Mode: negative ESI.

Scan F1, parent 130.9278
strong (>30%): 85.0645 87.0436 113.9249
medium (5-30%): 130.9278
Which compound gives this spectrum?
Likely inorganic or metal-containing ion. A better scan would help confirm this. The spectrum may be mixed. Retention 656 s. CE 21.5.

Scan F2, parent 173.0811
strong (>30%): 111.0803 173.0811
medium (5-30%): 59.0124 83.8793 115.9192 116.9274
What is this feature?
Likely inorganic or metal-containing ion. A better scan would help confirm this. Retention 656 s. CE 21.5.

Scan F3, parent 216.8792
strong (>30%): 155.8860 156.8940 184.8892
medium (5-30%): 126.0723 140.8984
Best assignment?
Likely inorganic or metal-containing ion. Retention 657 s. CE 21.5.

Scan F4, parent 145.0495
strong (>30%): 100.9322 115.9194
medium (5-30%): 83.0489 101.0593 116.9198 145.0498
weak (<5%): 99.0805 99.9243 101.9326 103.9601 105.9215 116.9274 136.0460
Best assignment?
Likely inorganic or metal-containing ion. The spectrum may be mixed. Retention 657 s. CE 21.5.

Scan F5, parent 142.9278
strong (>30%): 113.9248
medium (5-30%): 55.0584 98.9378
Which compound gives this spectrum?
Likely inorganic or metal-containing ion. A better scan would help confirm this. Retention 658 s. CE 21.5.

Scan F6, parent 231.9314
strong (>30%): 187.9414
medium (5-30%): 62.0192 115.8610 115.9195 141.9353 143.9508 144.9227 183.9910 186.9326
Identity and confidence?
Likely inorganic or metal-containing ion. Retention 658 s. CE 21.5.

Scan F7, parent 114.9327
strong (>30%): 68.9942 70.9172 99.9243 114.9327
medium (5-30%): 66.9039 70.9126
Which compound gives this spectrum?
Likely inorganic or metal-containing ion. A better scan would help confirm this. Retention 659 s. CE 21.5.

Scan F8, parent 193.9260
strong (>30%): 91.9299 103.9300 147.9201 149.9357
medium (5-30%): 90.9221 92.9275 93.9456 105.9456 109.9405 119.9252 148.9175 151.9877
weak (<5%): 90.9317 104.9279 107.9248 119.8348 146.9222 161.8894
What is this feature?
Likely inorganic or metal-containing ion. Retention 660 s. CE 21.5.

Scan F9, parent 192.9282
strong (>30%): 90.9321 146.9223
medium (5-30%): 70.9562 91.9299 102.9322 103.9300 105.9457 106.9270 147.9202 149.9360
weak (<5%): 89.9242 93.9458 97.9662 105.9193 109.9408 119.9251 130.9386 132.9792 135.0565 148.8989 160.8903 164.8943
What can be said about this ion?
Likely inorganic or metal-containing ion. Retention 660 s. CE 21.5.

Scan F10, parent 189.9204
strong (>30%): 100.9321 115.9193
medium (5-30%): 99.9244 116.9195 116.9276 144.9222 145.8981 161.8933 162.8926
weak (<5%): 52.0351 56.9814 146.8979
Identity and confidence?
Likely inorganic or metal-containing ion. Retention 660 s. CE 21.5.

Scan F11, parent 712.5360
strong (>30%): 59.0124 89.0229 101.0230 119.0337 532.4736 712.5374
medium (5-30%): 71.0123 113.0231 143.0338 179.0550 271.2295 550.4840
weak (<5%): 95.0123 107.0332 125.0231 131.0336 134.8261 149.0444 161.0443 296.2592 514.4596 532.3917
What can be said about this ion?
The ion is C40H74NO9-. Retention 660 s. CE 21.5.

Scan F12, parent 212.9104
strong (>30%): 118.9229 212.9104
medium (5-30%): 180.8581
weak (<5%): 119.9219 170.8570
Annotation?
Likely inorganic or metal-containing ion. Retention 661 s. CE 21.5.

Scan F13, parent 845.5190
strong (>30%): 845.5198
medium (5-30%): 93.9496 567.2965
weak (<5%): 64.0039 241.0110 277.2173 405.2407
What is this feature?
Tentative composition C44H78O13P-. A better scan would help confirm this. Retention 661 s. CE 21.5.

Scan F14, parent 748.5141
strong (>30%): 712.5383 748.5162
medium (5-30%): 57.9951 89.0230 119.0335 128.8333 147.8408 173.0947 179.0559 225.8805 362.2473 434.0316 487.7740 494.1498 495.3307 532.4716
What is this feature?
Probably HexCer 34:2;O3, C40H75NO9, as [M+Cl]-. A better scan would help confirm this. Retention 662 s. CE 21.5.
Peak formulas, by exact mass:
  179.0559: C6H11O6-
  362.2473: C19H37ClNO3-
  712.5383: C40H74NO9- loss of HCl
  748.5162: C40H75ClNO9- precursor

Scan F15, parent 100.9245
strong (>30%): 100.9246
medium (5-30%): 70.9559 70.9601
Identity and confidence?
Likely inorganic or metal-containing ion. A better scan would help confirm this. The spectrum may be mixed. Retention 662 s. CE 21.5.

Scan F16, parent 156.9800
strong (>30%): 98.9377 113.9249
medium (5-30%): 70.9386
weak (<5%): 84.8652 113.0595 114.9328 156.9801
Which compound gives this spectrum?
Likely inorganic or metal-containing ion. Retention 662 s. CE 21.5.

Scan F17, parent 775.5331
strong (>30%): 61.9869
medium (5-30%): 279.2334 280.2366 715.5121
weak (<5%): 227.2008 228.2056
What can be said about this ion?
Tentative composition C41H77NO10P-. What was isolated is the M+1 isotope of that ion. Retention 663 s. CE 21.5.

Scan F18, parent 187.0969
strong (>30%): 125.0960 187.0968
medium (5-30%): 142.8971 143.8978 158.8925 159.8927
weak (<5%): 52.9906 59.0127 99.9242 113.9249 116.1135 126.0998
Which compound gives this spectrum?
Likely inorganic or metal-containing ion. A better scan would help confirm this. Retention 663 s. CE 21.5.

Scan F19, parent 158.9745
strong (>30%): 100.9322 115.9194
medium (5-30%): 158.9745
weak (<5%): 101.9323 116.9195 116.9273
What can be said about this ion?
Likely inorganic or metal-containing ion. Retention 665 s. CE 21.5.

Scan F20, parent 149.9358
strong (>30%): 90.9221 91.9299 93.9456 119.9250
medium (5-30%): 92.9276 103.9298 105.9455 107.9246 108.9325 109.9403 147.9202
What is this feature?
Likely inorganic or metal-containing ion. Retention 665 s. CE 21.5.

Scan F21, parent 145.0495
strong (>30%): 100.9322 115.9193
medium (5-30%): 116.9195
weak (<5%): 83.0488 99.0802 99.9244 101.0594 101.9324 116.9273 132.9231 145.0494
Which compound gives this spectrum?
Likely inorganic or metal-containing ion. The spectrum may be mixed. Retention 668 s. CE 21.5.

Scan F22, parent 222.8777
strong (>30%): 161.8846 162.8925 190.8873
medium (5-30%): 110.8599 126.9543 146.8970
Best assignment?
Likely inorganic or metal-containing ion. Retention 668 s. CE 21.5.

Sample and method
Organism: Solanum lycopersicum
MS platform: Thermo Q Exactive Plus Orbitrap
Preparation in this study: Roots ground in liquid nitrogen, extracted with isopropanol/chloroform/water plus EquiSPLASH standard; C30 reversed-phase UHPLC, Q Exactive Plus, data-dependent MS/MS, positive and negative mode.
Method: C30 reversed phase, negative mode
Extract: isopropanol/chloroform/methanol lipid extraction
Strain: Moneymaker
Material: roots
Treatment: hypoxia (48 h waterlogging)
Title: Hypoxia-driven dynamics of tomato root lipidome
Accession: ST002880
